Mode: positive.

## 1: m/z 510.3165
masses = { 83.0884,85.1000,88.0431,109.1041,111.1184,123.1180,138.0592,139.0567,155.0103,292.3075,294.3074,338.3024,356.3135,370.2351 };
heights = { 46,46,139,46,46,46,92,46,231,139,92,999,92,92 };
ann = ["","","","","C8H15+","C9H15+","","C11H7+","C3H8O5P+","","","","","C16H37NO6P+"]
Result: Likely formula C24H48NO8P ([M+H]+, ion C24H49NO8P+). (p = 0.71). RT 213 s.
Structure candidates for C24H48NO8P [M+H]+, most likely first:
0.38 CCCCCCCCC=CCCCCCCCCNC(COP(=O)(O)OCC(O)CO)C(=O)O
0.62 other

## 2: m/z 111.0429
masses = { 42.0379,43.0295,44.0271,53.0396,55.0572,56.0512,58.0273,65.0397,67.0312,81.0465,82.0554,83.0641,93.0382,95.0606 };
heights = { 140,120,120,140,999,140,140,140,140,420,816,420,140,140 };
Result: Best ion formula, uncertain: C6H7O2+. The call may need more than this one scan. Much of the strong signal is not assigned to this ion. RT 214 s.

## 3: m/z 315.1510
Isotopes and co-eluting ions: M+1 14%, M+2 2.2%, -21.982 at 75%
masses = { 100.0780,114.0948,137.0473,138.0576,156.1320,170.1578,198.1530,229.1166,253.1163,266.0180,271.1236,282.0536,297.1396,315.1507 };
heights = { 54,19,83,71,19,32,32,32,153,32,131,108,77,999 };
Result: By mass alone: 100.0780 C5H10NO+. No formula scored well. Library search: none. RT 214 s.

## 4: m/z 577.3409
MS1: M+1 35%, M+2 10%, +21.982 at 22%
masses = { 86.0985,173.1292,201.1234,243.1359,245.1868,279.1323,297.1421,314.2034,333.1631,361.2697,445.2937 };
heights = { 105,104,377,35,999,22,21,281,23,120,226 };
ann = ["C5H12N+","C8H17N2O2+","C9H17N2O3+","","C12H25N2O3+","","","","","C18H37N2O5+",""]
Result: Likely formula C26H48N4O10 ([M+H]+, ion C26H49N4O10+). (p = 0.89). RT 214 s.

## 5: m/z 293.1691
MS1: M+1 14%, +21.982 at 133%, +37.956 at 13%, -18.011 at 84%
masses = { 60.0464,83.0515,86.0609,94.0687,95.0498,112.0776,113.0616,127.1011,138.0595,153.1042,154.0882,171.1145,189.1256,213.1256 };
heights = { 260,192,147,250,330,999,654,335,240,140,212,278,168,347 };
ann = ["C2H6NO+","","C4H8NO+","","C6H7O+","C6H10NO+","C6H9O2+","","","C8H13N2O+","C8H12NO2+","C8H15N2O2+","C8H17N2O3+","C10H17N2O3+"]
Result: Likely formula C12H24N2O6 ([M+H]+, ion C12H25N2O6+). (p = 0.76). RT 215 s.

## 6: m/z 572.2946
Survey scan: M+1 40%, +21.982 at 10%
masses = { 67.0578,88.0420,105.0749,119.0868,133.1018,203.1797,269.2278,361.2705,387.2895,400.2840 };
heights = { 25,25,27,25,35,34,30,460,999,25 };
ann = ["","","","","","","","","C25H39O3+",""]
Result: Best ion formula, uncertain: C28H47NO9P+. A better scan would help confirm this. (p = 0.76). RT 215 s.

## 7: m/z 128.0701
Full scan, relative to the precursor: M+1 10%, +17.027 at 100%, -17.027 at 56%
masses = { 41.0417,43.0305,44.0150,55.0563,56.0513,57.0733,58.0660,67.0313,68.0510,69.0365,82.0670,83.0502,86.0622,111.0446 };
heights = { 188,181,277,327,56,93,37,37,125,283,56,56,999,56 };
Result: Likely formula C6H9NO2 ([M+H]+, ion C6H10NO2+). Much of the strong signal is not assigned to this ion. RT 215 s.

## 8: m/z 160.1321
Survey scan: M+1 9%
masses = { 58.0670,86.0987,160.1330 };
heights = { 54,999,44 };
ann = ["C3H8N+","C5H12N+","precursor"]
Result: Best ion formula, uncertain: C8H18NO2+. (p = 0.90). RT 215 s.

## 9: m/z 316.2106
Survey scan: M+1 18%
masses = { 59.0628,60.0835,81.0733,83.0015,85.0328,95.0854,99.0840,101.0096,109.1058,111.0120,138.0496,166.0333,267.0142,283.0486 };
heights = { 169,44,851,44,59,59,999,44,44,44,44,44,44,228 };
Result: Best ion formula, uncertain: C16H30NO5+. The call may need more than this one scan. Much of the strong signal is not assigned to this ion. RT 215 s.

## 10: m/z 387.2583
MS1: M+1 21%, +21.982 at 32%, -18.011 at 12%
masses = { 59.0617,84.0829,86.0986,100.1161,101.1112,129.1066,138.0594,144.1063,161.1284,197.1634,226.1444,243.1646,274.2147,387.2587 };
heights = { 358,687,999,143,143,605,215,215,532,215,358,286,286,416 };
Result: By mass alone: 86.0986 C5H12N+, 84.0829 C5H10N+, 59.0617 C2H7N2+. No formula scored well. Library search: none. RT 216 s.

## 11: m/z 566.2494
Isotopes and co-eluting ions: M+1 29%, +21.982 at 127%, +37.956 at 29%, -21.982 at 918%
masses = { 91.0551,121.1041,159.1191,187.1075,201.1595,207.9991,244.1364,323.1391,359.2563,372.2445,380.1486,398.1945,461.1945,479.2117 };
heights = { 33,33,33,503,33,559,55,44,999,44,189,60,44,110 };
ann = ["","","","","","C3H8NNaO6P+","C15H18NO2+","","","","","","",""]
Result: A weak lead: LPS 20:5, C26H42NO9P, [M+Na]+. This ion alone may not settle the call. (p = 0.61). RT 217 s.

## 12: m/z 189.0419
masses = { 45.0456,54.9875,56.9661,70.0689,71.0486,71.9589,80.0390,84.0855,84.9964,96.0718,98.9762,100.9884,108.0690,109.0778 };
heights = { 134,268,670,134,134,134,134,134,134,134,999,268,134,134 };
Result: Neutral losses: HPO3 to 109.0778. No formula scored well. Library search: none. RT 217 s.

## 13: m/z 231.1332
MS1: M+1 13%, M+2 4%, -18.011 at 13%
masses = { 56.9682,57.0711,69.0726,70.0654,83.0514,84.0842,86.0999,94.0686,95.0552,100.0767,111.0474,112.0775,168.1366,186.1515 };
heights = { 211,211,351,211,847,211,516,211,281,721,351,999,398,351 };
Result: Best ion formula, uncertain: C10H19N2O4+. Much of the strong signal is not assigned to this ion. RT 217 s.

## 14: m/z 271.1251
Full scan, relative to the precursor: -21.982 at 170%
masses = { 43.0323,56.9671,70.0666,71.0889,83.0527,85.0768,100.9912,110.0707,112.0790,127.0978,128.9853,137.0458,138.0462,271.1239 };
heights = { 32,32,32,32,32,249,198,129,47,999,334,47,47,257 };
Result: The ion is C10H20N2NaO5+. This ion alone may not settle the call. RT 217 s.

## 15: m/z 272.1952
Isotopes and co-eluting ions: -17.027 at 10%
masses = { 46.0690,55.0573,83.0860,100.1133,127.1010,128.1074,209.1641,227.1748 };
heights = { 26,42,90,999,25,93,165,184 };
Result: By mass alone: 100.1133 C6H14N+, 83.0860 C6H11+. Formula candidates: C13H26N3O3+ (57% of fragment height). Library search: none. RT 217 s.

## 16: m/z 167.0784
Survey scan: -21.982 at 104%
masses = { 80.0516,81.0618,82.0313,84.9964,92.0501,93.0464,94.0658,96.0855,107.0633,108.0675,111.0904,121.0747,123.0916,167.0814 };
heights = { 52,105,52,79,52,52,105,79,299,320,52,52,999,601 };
ann = ["C5H6N+","","","","C6H6N+","C5H5N2+","C6H8N+","","","","C4H12N2Na+","C5H10N2Na+","C5H12N2Na+","precursor"]
Result: [M+Na]+ of C6H12N2O2, probably Adipamide, NC(=O)CCCCC(N)=O. Class: Fatty Acyls. This ion alone may not settle the call. (p = 0.70). RT 218 s.

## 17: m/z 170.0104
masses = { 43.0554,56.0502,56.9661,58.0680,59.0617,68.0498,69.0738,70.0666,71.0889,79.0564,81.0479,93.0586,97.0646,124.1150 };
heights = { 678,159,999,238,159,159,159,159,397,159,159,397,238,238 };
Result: No formula scored well. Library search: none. RT 218 s.

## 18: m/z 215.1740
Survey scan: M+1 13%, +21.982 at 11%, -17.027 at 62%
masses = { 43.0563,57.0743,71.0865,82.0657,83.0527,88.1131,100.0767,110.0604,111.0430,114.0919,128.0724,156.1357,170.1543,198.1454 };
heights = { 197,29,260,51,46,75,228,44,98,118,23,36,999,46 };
ann = ["","","C5H11+","C5H8N+","","C5H14N+","C5H10NO+","C6H8NO+","","C6H12NO+","","","C10H20NO+",""]
Result: [M+H]+ of C11H22N2O2; a weak lead is N'-pentylhexanediamide, CCCCCNC(=O)CCCCC(N)=O or something close to it. Class: Fatty Acyls. (p = 0.52). RT 218 s.
Structure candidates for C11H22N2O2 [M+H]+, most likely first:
0.44 N'-pentylhexanediamide, CCCCCNC(=O)CCCCC(N)=O
0.56 other

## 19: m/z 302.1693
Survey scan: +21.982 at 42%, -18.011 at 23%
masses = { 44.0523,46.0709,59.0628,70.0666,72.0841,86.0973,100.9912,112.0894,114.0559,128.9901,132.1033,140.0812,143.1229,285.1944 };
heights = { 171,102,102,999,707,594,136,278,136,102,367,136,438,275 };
ann = ["","","","C4H8N+","","C5H12N+","","","C5H8NO2+","","C6H14NO2+","","",""]
Result: Best ion formula, uncertain: C13H24N3O5+. The call may need more than this one scan. (p = 0.77). RT 218 s.
Structure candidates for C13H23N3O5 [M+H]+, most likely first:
0.32 Pro-Val-Ser, CC(C)C(NC(=O)C1CCCN1)C(=O)NC(CO)C(=O)O
0.68 other

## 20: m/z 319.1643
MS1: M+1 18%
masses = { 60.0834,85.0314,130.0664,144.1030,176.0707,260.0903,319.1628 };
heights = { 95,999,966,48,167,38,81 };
ann = ["","","C9H8N+","C7H14NO2+","C10H10NO2+","",""]
Result: The ion is C17H23N2O4+. (p = 0.92). RT 218 s.

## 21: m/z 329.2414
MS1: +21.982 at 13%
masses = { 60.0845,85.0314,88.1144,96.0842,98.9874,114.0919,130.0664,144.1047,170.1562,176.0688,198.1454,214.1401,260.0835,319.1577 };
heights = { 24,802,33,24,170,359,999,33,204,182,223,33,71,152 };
ann = ["","","","","","C6H12NO+","C9H8N+","","C10H20NO+","","","","",""]
Result: Best ion formula, uncertain: C17H33N2O4+. The call may need more than this one scan. (p = 0.80). RT 218 s.

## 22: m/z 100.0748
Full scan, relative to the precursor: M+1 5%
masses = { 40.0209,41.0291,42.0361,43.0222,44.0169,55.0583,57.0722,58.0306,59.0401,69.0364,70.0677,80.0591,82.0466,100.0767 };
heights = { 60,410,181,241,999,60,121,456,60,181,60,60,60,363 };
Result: The ion is C5H10NO+. May be an in-source fragment. Much of the strong signal is not assigned to this ion. RT 219 s.

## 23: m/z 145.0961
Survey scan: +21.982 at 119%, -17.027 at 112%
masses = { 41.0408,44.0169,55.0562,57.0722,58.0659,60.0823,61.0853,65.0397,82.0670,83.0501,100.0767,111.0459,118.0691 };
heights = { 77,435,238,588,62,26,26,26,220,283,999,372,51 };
ann = ["","","C4H7+","","C3H8N+","","","","C5H8N+","C5H7O+","C5H10NO+","",""]
Result: [M+H]+ of C6H12N2O2; a weak lead is Adipamide, NC(=O)CCCCC(N)=O or something close to it. Class: Fatty Acyls. (p = 0.53). RT 219 s.
Structure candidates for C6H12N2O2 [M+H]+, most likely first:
0.44 Adipamide, NC(=O)CCCCC(N)=O
0.03 6-hydroxyiminohexanamide, NC(=O)CCCCC=NO
0.53 other

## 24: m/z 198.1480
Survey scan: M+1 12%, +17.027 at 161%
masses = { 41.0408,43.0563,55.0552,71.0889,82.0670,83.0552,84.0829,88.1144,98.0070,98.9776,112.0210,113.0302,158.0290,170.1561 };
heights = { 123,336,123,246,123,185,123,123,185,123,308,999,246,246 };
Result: Best ion formula, uncertain: C11H20NO2+. Much of the strong signal is not assigned to this ion. RT 219 s.

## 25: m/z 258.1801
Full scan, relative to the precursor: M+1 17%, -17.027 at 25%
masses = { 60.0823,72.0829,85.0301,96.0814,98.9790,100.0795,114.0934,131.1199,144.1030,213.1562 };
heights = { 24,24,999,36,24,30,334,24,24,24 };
ann = ["","","C4H5O2+","","","","C6H12NO+","","",""]
Result: Likely formula C12H23N3O3 ([M+H]+, ion C12H24N3O3+). (p = 0.76). RT 219 s.

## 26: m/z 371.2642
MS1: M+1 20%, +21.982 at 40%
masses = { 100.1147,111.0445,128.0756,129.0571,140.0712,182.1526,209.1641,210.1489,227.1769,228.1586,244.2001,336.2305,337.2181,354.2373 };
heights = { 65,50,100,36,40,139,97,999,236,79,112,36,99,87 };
ann = ["","C6H7O2+","","","C7H10NO2+","","C7H21N4O3+","","C12H23N2O2+","","","","",""]
Result: [M+H]+ of C18H34N4O4; a weak lead is N'-[6-[(6-amino-6-oxohexanoyl)amino]hexyl]hexanediamide, NC(=O)CCCCC(=O)NCCCCCCNC(=O)CCCCC(N)=O or something close to it. (p = 0.53). RT 219 s.
Structure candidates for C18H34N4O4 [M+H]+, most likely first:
0.44 N'-[6-[(6-amino-6-oxohexanoyl)amino]hexyl]hexanediamide, NC(=O)CCCCC(=O)NCCCCCCNC(=O)CCCCC(N)=O
0.56 other

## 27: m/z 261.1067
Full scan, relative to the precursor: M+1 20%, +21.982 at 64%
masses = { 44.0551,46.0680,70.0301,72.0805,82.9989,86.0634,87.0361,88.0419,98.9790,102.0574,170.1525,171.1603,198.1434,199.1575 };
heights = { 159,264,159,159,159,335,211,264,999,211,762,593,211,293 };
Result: By mass alone: 102.0574 C4H8NO2+, 72.0805 C4H10N+, 70.0301 C3H4NO+. No formula scored well. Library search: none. RT 220 s.

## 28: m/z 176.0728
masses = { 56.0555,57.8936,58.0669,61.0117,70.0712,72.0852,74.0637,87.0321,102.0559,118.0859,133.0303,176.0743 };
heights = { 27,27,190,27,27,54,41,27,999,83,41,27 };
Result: Formula candidates: C7H14NO2S+ (54% of fragment height). The first would be C7H13NO2S as [M+H]+. Assuming C7H14NO2S+: assigned ions: 118.0859 C5H12NO2+, 102.0559 C4H8NO2+, 58.0669 C3H8N+. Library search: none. RT 220 s.

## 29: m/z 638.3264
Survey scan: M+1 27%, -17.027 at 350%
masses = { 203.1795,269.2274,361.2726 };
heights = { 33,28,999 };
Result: The ion is C29H53NO12P+. This ion alone may not settle the call. RT 221 s.

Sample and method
Source: Haliotis discus hannai
MS platform: ABI Sciex 5600 TripleTOF
Treatment: 31 °C acute heat for 3 hours
Method: positive ion mode, HILIC
Acclimation: 30 °C for 62 days
Material: hepatopancreas
Run details: heat exposure: group H exposure to 31°C for 3hours; chromatography: HILIC; Acquity UPLC BEH Amide (100 x 2.1mm, 1.7µm)
Dataset: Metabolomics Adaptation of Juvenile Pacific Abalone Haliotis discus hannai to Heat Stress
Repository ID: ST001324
